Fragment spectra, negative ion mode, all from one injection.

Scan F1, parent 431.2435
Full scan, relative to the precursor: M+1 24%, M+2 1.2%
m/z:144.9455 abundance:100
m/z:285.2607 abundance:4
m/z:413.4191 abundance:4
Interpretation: Composition C25H35O6-; not identified further. A better scan would help confirm this. Some main peaks are unassigned, so the spectrum may be mixed. Retention time: 83.0 min. CE 35.

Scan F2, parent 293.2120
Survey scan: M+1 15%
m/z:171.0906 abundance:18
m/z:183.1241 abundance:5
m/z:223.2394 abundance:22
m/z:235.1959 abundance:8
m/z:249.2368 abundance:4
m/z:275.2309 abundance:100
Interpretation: Tentative composition C18H29O3-. A better scan would help confirm this. Some main peaks are unassigned, so the spectrum may be mixed. Retention time: 83.0 min. CE 35.

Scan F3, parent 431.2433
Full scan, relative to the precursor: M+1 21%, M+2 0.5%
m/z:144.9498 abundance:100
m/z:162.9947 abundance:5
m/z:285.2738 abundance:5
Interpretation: Composition C25H35O6-; not identified further. A better scan would help confirm this. Some main peaks are unassigned, so the spectrum may be mixed. Retention time: 83.2 min. CE 35.

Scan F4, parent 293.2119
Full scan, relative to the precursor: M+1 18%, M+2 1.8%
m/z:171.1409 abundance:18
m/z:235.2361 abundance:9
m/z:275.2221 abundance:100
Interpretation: Tentative composition C18H29O3-. A better scan would help confirm this. Some main peaks are unassigned, so the spectrum may be mixed. Retention time: 83.2 min. CE 35.

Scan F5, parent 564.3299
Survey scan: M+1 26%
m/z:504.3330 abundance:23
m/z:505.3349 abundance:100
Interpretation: Tentative composition C27H51NO9P-. A better scan would help confirm this. Retention time: 83.2 min. CE 35.

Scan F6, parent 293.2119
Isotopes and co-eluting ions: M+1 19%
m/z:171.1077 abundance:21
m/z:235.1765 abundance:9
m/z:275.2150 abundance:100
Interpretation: Tentative composition C18H29O3-. A better scan would help confirm this. Some main peaks are unassigned, so the spectrum may be mixed. Retention time: 83.2 min. CE 35.

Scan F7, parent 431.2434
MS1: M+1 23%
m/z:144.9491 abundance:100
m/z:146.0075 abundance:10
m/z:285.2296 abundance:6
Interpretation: Composition C25H35O6-; not identified further. A better scan would help confirm this. Some main peaks are unassigned, so the spectrum may be mixed. Retention time: 83.1 min. CE 35.

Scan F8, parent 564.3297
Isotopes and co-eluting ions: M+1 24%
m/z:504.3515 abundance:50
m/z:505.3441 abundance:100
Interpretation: Tentative composition C27H51NO9P-. A better scan would help confirm this. Some main peaks are unassigned, so the spectrum may be mixed. Retention time: 83.1 min. CE 35.

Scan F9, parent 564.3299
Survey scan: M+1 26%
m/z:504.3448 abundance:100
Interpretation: Tentative composition C27H51NO9P-. A better scan would help confirm this. Retention time: 83.2 min. CE 35.

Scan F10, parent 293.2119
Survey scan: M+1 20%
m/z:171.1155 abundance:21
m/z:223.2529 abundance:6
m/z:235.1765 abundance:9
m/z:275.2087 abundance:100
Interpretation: Tentative composition C18H29O3-. A better scan would help confirm this. Some main peaks are unassigned, so the spectrum may be mixed. Retention time: 83.1 min. CE 35.

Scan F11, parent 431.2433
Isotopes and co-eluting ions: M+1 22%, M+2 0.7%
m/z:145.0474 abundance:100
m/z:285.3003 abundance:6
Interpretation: Tentative composition C25H35O6-. Some main peaks are unassigned, so the spectrum may be mixed. Retention time: 83.1 min. CE 35.

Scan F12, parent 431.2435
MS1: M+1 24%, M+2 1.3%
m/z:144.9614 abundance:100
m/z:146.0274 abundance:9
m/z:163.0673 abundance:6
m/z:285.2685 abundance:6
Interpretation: Composition C25H35O6-; not identified further. A better scan would help confirm this. Some main peaks are unassigned, so the spectrum may be mixed. Retention time: 82.9 min. CE 35.

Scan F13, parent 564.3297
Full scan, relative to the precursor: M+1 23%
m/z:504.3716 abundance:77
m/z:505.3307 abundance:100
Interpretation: Tentative composition C27H51NO9P-. A better scan would help confirm this. Retention time: 83.0 min. CE 35.
Fragment ions: 505.3307 C26H50O7P- (loss of CHNO2)

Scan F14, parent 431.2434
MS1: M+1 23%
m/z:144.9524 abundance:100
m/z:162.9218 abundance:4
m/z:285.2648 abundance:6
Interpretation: Composition C25H35O6-; not identified further. A better scan would help confirm this. Some main peaks are unassigned, so the spectrum may be mixed. Retention time: 83.0 min. CE 35.

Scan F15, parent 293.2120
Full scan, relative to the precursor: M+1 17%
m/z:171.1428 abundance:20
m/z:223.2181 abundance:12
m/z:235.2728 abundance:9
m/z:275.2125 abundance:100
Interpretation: Tentative composition C18H29O3-. A better scan would help confirm this. Some main peaks are unassigned, so the spectrum may be mixed. Retention time: 83.1 min. CE 35.

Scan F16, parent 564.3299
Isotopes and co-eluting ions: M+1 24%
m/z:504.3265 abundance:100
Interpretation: Tentative composition C27H51NO9P-. A better scan would help confirm this. Retention time: 83.1 min. CE 35.

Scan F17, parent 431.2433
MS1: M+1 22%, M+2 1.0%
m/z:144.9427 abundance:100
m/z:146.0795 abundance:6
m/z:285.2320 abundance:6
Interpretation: Composition C25H35O6-; not identified further. A better scan would help confirm this. Some main peaks are unassigned, so the spectrum may be mixed. Retention time: 83.2 min. CE 35.

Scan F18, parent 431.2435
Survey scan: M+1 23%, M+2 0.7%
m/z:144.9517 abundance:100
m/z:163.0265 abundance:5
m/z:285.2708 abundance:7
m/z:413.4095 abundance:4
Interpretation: Composition C25H35O6-; not identified further. A better scan would help confirm this. Some main peaks are unassigned, so the spectrum may be mixed. Retention time: 82.9 min. CE 35.

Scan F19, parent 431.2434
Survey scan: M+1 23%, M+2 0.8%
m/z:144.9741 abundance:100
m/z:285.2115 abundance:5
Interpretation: Composition C25H35O6-; not identified further. A better scan would help confirm this. Some main peaks are unassigned, so the spectrum may be mixed. Retention time: 83.1 min. CE 35.

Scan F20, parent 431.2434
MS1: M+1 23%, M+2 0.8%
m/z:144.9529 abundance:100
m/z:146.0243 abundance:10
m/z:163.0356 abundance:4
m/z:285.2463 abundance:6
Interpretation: Composition C25H35O6-; not identified further. A better scan would help confirm this. Some main peaks are unassigned, so the spectrum may be mixed. Retention time: 83.1 min. CE 35.

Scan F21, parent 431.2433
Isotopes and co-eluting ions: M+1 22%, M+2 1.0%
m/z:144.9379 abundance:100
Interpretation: Composition C25H35O6-; not identified further. A better scan would help confirm this. Some main peaks are unassigned, so the spectrum may be mixed. Retention time: 83.1 min. CE 35.

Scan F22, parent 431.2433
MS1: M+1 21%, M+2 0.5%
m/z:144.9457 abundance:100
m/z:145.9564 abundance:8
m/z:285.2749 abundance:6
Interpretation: Composition C25H35O6-; not identified further. A better scan would help confirm this. Some main peaks are unassigned, so the spectrum may be mixed. Retention time: 83.2 min. CE 35.

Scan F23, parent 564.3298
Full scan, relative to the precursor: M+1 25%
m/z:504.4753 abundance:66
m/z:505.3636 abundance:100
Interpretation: Tentative composition C27H51NO9P-. A better scan would help confirm this. Retention time: 83.1 min. CE 35.

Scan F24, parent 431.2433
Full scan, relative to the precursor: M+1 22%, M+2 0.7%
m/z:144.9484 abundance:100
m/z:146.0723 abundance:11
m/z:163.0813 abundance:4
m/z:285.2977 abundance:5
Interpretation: Composition C25H35O6-; not identified further. A better scan would help confirm this. Some main peaks are unassigned, so the spectrum may be mixed. Retention time: 83.1 min. CE 35.

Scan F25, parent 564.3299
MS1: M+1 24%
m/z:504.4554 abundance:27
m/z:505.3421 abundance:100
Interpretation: Tentative composition C27H51NO9P-. A better scan would help confirm this. Retention time: 83.2 min. CE 35.

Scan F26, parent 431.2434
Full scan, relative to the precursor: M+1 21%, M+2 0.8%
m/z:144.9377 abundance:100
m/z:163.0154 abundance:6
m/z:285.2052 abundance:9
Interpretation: Composition C25H35O6-; not identified further. A better scan would help confirm this. Some main peaks are unassigned, so the spectrum may be mixed. Retention time: 83.0 min. CE 35.

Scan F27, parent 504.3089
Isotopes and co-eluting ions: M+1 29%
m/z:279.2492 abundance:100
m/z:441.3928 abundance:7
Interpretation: Composition C25H47NO7P-; not identified further. A better scan would help confirm this. Retention time: 83.0 min. CE 35.

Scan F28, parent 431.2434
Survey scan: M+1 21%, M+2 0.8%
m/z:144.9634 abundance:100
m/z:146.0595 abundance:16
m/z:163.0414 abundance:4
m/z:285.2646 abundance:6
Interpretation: Composition C25H35O6-; not identified further. A better scan would help confirm this. Some main peaks are unassigned, so the spectrum may be mixed. Retention time: 83.0 min. CE 35.

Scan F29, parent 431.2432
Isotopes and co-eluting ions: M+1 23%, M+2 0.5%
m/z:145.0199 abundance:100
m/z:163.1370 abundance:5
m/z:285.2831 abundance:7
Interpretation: Composition C25H35O6-; not identified further. A better scan would help confirm this. Some main peaks are unassigned, so the spectrum may be mixed. Retention time: 83.2 min. CE 35.

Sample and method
Listed for the study as a whole: Petroselinum crispum, blank sample
MS platform: LTQ-FT (Thermo Fisher Scientific)
Sample: cultivar: Paramount; tissue: shoot; organism: Petroselinum crispum; treatment: cultivation shelf grown
Study: LC-MS analysis of parsley
Accession: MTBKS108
